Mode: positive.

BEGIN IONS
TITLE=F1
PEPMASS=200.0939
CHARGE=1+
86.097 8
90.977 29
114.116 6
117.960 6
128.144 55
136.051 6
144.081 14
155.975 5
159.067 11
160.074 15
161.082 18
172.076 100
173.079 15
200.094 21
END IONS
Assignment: Tentative composition C10H10N5+. The call may need more than this one scan. It comes off at 8.3 min.

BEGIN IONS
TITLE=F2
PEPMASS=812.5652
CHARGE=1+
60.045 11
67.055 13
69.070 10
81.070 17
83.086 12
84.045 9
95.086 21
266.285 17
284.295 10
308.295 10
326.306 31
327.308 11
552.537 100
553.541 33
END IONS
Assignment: Tentatively the lipid PI-Cer 35:0;O3 (C41H82NO12P, [M+H]+). It comes off at 6.6 min.
Assigned peaks: 60.045: C2H6NO+; 67.055: C5H7+; 69.070: C5H9+; 81.070: C6H9+; 83.086: C6H11+; 84.045: C4H6NO+; 95.086: C7H11+; 266.285: C18H36N+; 284.295: C18H38NO+; 308.295: C20H38NO+; 326.306: C20H40NO2+; 552.537: C35H70NO3+

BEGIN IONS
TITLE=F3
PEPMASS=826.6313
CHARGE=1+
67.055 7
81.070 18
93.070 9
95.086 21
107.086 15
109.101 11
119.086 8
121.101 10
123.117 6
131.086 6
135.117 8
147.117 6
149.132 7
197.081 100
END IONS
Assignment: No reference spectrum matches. No formula scored well. Low-mass fragments fit 149.132 C11H17+, 147.117 C11H15+, 135.117 C10H15+, 131.086 C10H11+, 123.117 C9H15+, 121.101 C9H13+, 119.086 C9H11+, 109.101 C8H13+, 107.086 C8H11+, 95.086 C7H11+, 93.070 C7H9+, 81.070 C6H9+, 67.055 C5H7+. It comes off at 7.9 min.

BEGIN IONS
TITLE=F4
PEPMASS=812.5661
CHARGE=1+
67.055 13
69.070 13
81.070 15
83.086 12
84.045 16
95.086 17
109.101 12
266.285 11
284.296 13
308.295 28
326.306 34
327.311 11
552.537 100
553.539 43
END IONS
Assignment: Tentative composition C41H83NO12P+. This scan alone may not settle the call. It comes off at 5.4 min.
Assigned peaks: 67.055: C5H7+; 69.070: C5H9+; 81.070: C6H9+; 83.086: C6H11+; 84.045: C4H6NO+; 95.086: C7H11+; 109.101: C8H13+; 266.285: C18H36N+; 284.296: C18H38NO+; 308.295: C20H38NO+; 326.306: C20H40NO2+; 552.537: C35H70NO3+

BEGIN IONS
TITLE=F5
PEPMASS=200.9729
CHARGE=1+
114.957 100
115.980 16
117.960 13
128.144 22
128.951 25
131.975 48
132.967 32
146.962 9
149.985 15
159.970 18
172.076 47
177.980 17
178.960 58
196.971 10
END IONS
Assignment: Reads as inorganic or metal-containing ion. It comes off at 8.3 min.

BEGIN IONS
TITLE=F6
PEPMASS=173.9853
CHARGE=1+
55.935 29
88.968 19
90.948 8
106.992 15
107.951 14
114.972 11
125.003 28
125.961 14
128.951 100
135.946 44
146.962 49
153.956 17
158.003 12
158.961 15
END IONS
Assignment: Reads as inorganic or metal-containing ion. It comes off at 9.3 min.

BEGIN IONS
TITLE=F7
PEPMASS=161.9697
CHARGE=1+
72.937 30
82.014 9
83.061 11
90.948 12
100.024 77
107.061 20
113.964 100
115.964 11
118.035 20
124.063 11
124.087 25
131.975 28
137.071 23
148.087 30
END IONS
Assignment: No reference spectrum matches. No formula scored well. Precursor loses CH2O2 to 115.964. It comes off at 8.4 min.

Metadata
MS platform: Q Exactive
Run type: blank
Title: IBD Stool Samples Metabolomics
Tags: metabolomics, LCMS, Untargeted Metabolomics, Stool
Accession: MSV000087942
